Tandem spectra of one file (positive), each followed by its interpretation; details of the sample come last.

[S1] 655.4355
105.0702 : 570 (C8H9+), 109.1013 : 716 (C8H13+), 119.0854 : 679 (C9H11+), 121.1009 : 518 (C9H13+), 133.1017 : 617 (C10H13+), 145.1011 : 633 (C11H13+), 149.0964 : 526 (C10H13O+), 157.1012 : 622 (C12H13+), 165.0909 : 977 (C10H13O2+), 173.1326 : 727 (C13H17+), 203.1430 : 999 (C14H19O+), 205.1589 : 804 (C14H21O+), 221.1538 : 965 (C14H21O2+), 563.3744 : 503 (C36H51O5+ (loss of C7H8))
Ion formula probably C43H59O5+. (p = 0.58). Eluted at 5.2 min.

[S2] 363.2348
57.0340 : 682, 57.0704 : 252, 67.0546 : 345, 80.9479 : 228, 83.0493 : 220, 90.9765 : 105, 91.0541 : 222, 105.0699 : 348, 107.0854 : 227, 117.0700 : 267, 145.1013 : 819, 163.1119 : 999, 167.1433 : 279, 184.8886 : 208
Tentative formulas, best first: C22H35O2S+ (score 0.72, explains 84%). Under C22H35O2S+: main product ions: 167.1433 C11H19O+, 163.1119 C11H15O+, 145.1013 C11H13+, 117.0700 C9H9+, 107.0854 C8H11+, 105.0699 C8H9+, 91.0541 C7H7+, 83.0493 C5H7O+, 67.0546 C5H7+, 57.0704 C4H9+, 57.0340 C3H5O+. Eluted at 5.2 min.

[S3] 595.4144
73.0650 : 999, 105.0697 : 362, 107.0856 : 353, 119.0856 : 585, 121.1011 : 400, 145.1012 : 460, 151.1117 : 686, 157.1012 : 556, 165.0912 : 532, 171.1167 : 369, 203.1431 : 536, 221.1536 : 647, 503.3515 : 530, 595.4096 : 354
Tentative formulas, best first: C41H55O3+ (score 0.75, explains 100%); C34H60O6P+ (score 0.09, explains 100%). If right, neutral C41H54O3, [M+H]+. Under C41H55O3+: peaks explained: 503.3515 C34H47O3+, 221.1536 C14H21O2+, 203.1431 C14H19O+, 171.1167 C13H15+, 165.0912 C10H13O2+, 157.1012 C12H13+, 151.1117 C10H15O+, 145.1012 C11H13+, 121.1011 C9H13+, 119.0856 C9H11+, 107.0856 C8H11+, 105.0697 C8H9+, 73.0650 C4H9O+. Eluted at 5.3 min.

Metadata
Source given for the study: environmental samples
Instrument: Q Exactive
Preparation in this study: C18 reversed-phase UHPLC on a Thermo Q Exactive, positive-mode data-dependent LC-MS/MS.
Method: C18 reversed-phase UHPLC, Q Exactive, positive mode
Study: EMP 500 Metabolomics
MassIVE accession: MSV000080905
